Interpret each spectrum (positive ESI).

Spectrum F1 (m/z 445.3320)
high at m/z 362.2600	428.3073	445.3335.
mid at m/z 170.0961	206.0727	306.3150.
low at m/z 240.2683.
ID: Precursor loses NH3 to 428.3073. Ranked ion formulas (unconfirmed): C28H46ClN2+, score 0.61. If right, neutral C28H45ClN2, [M+H]+. Assuming C28H46ClN2+: fragment formulas: 428.3073 C28H43ClN+, 362.2600 C23H37ClN+, 306.3150 C21H40N+, 240.2683 C16H34N+, 206.0727 C12H13ClN+, 170.0961 C12H12N+. tR 43.8 min.

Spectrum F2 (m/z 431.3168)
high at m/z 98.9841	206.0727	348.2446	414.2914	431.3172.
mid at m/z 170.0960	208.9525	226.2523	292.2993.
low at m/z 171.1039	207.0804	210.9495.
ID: Precursor loses NH3 to 414.2914. By mass alone: 170.0960 C12H12N+. Ranked ion formulas (unconfirmed): C27H44ClN2+, score 0.30. tR 43.9 min.

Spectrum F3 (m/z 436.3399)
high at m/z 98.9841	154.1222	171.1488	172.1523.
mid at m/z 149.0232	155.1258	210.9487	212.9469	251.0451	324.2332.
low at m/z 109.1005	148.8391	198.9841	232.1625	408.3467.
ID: Ion formula C26H46NO4+; adduct and structure open. A better scan would help confirm this. Some main peaks are unassigned, so the spectrum may be mixed. tR 43.9 min.

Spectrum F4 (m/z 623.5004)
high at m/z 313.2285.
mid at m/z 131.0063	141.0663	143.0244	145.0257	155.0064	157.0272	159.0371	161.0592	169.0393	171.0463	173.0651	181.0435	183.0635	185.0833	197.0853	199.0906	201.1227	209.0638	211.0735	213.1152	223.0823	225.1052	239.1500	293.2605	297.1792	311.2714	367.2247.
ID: Ion formula C41H67O4+; adduct and structure open. A better scan would help confirm this. Some main peaks are unassigned, so the spectrum may be mixed. tR 44.0 min.

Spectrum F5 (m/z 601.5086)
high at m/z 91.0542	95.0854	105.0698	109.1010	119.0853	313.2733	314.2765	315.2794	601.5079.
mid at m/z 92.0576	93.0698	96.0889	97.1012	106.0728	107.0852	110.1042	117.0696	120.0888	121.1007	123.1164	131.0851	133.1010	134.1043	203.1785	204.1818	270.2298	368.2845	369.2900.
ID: By mass alone: 133.1010 C10H13+, 131.0851 C10H11+, 123.1164 C9H15+, 121.1007 C9H13+, 119.0853 C9H11+, 117.0696 C9H9+, 109.1010 C8H13+, 107.0852 C8H11+, 105.0698 C8H9+, 97.1012 C7H13+, 95.0854 C7H11+, 93.0698 C7H9+, 91.0542 C7H7+. tR 44.2 min.

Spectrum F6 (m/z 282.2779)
high at m/z 247.2415 [C18H31+]	265.2521 [C18H33O+]	282.2787 [C18H36NO+ (precursor)].
mid at m/z 95.0854 [C7H11+]	97.1011 [C7H13+]	100.0756 [C5H10NO+]	109.1010 [C8H13+]	111.0803 [C7H11O+]	111.1167 [C8H15+]	114.0912 [C6H12NO+]	121.1010 [C9H13+]	123.1166 [C9H15+]	125.0959 [C8H13O+]	128.1067 [C7H14NO+]	135.1166 [C10H15+]	142.1223 [C8H16NO+]	149.1322 [C11H17+]	156.1380 [C9H18NO+]	163.1478.
low at m/z 97.0647 [C6H9O+]	107.0854 [C8H11+]	125.1323 [C9H17+]	137.1322 [C10H17+]	139.1115 [C9H15O+]	170.1536 [C10H20NO+]	177.1634	184.1692 [C11H22NO+]	191.1792.
ID: A weak lead: FA 18:1 amide, C18H35NO, [M+H]+. tR 44.5 min.

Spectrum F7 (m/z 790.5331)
high at m/z 184.0728 [C5H15NO4P+]	341.3038 [C21H41O3+]	365.2464 [C25H33O2+]	649.5159.
mid at m/z 91.0542 [C7H7+]	95.0854 [C7H11+]	105.0695 [C8H9+]	117.0698 [C9H9+]	119.0851 [C9H11+]	129.0695 [C10H9+]	131.0853 [C10H11+]	133.1008 [C10H13+]	143.0851 [C11H11+]	145.1007 [C11H13+]	169.1006 [C13H13+]	171.1169 [C13H15+]	183.1156 [C14H15+]	197.1320 [C15H17+]	199.1479 [C15H19+]	211.1480 [C16H19+]	267.2100 [C20H27+]	291.2097 [C22H27+]	309.2213 [C22H29O+]	310.3095 [C20H40NO+]	352.2627 [C24H34NO+]	395.3134 [C24H43O4+]	747.4910 [C43H72O8P+]	790.5380 [C45H77NO8P+ (precursor)].
ID: Tentative composition C45H77NO8P+. tR 44.6 min.

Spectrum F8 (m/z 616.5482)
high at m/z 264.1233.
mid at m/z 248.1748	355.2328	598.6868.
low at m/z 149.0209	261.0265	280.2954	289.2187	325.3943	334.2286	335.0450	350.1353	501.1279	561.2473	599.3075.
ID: Ranked ion formulas (unconfirmed): C36H74NO6+, score 0.22. tR 44.7 min.

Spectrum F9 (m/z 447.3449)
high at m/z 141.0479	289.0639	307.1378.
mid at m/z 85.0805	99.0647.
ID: Tentative composition C28H47O4+. A better scan would help confirm this. Some main peaks are unassigned, so the spectrum may be mixed. tR 44.8 min.

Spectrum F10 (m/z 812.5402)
high at m/z 184.0731 [C5H15NO4P+].
mid at m/z 91.0544 [C7H7+]	95.0852 [C7H11+]	105.0691 [C8H9+]	120.9661	125.0013	143.0866	170.0085 [C6H4NO5+]	185.0764	186.0788	207.9965	264.2682 [C18H34N+]	439.4606	714.4392.
low at m/z 94.0469	102.0637	116.9261	139.9595	196.0473	232.0056	323.8486	446.8285	477.2961 [C24H46O7P+]	507.7175	529.4509	567.2550	621.3116	649.5591.
ID: Probably PC 36:5;O2, C44H78NO10P, as [M+H]+. tR 44.8 min.

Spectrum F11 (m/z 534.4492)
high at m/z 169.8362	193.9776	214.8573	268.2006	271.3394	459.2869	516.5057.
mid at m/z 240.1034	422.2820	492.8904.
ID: Tentative composition C33H60NO4+. A better scan would help confirm this. tR 44.8 min.

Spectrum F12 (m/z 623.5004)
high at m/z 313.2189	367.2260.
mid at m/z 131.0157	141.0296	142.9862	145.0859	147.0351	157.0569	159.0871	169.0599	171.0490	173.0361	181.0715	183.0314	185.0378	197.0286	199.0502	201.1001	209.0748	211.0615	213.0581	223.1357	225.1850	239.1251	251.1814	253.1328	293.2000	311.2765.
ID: Ion formula C41H67O4+; adduct and structure open. A better scan would help confirm this. tR 45.1 min.

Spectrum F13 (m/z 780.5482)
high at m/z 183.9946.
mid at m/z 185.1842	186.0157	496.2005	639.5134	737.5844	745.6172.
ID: Tentative composition C42H80NNaO8P+. tR 45.1 min.

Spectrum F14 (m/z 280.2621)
high at m/z 245.2260 [C18H29+]	263.2367 [C18H31O+]	280.2630 [C18H34NO+ (precursor)].
mid at m/z 95.0855 [C7H11+]	97.1011 [C7H13+]	109.1011 [C8H13+]	114.0913 [C6H12NO+]	121.1011 [C9H13+]	123.1167 [C9H15+]	128.1068 [C7H14NO+]	133.1010 [C10H13+]	135.1167 [C10H15+]	137.1322 [C10H17+]	142.1224 [C8H16NO+]	147.1167 [C11H15+]	149.1324 [C11H17+]	151.1479 [C11H19+]	156.1381 [C9H18NO+]	161.1322	163.1479 [C12H19+]	165.1635 [C12H21+]	170.1537 [C10H20NO+]	175.1479	179.1792 [C13H23+]	184.1693 [C11H22NO+]	189.1634.
low at m/z 100.0756 [C5H10NO+]	198.1850 [C12H24NO+].
ID: Probably FA 18:2 amide, C18H33NO, as [M+H]+. tR 45.1 min.

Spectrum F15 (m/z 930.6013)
high at m/z 91.0541 [C7H7+]	95.0854 [C7H11+]	105.0698 [C8H9+]	109.1010 [C8H13+]	119.0854 [C9H11+]	121.1009 [C9H13+]	286.9898	339.2887 [C21H39O3+]	625.5189 [C41H69O4+].
mid at m/z 93.0697 [C7H9+]	97.1011 [C7H13+]	107.0855 [C8H11+]	111.1166 [C8H15+]	117.0696 [C9H9+]	123.1164 [C9H15+]	131.0852 [C10H11+]	133.1009 [C10H13+]	135.1167 [C10H15+]	145.1008 [C11H13+]	147.1168 [C11H15+]	149.1322 [C11H17+]	157.0999	163.1472 [C12H19+]	203.1788 [C15H23+]	247.2422 [C18H31+]	265.2515 [C18H33O+]	287.9918	393.2993 [C24H41O4+].
ID: A weak lead: PI 40:5, C49H85O13P, [M+NH4]+. tR 45.3 min.

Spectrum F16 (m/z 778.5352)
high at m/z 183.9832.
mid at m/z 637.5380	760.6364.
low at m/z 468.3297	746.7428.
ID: Tentative composition C44H77NO8P+. A better scan would help confirm this. Some main peaks are unassigned, so the spectrum may be mixed. tR 45.4 min.

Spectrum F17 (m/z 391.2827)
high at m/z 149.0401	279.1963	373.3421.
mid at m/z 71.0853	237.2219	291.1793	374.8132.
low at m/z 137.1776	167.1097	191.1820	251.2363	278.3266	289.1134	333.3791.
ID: Tentative composition C24H39O4+. tR 45.4 min.

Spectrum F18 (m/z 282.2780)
high at m/z 247.2415 [C18H31+]	265.2520 [C18H33O+]	282.2786 [C18H36NO+ (precursor)].
mid at m/z 95.0854 [C7H11+]	97.1011 [C7H13+]	100.0756 [C5H10NO+]	109.1010 [C8H13+]	111.0802 [C7H11O+]	111.1167 [C8H15+]	114.0911 [C6H12NO+]	121.1010 [C9H13+]	123.1166 [C9H15+]	125.0959 [C8H13O+]	128.1067 [C7H14NO+]	135.1165 [C10H15+]	139.1114 [C9H15O+]	142.1223 [C8H16NO+]	149.1322 [C11H17+]	156.1380 [C9H18NO+]	163.1477	177.1635.
low at m/z 97.0647 [C6H9O+]	107.0854 [C8H11+]	125.1322 [C9H17+]	170.1537 [C10H20NO+]	191.1790	198.1848 [C12H24NO+]	212.2006 [C13H26NO+].
ID: A weak lead: FA 18:1 amide, C18H35NO, [M+H]+. tR 45.5 min.

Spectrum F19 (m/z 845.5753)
high at m/z 219.1737 [C15H23O+].
mid at m/z 163.1113 [C11H15O+]	179.1066 [C11H15O2+]	184.0728 [C5H15NO4P+]	470.2261	576.2668.
ID: Tentative composition C48H82N2O8P+. Another ion of the same compound would help confirm this. tR 45.6 min.

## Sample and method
Organism or sample type: Mus musculus
Mass spectrometer: LTQ Orbitrap Velos
Treatment: mock (PBS)
Strain: C57BL/6J
Time: 2 days
Method: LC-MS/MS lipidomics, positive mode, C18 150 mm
Material: brain cortex
Extract: MPLEx chloroform/methanol, lipid phase
Study: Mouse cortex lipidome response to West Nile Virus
Tags: omics, lipidomics, WNV
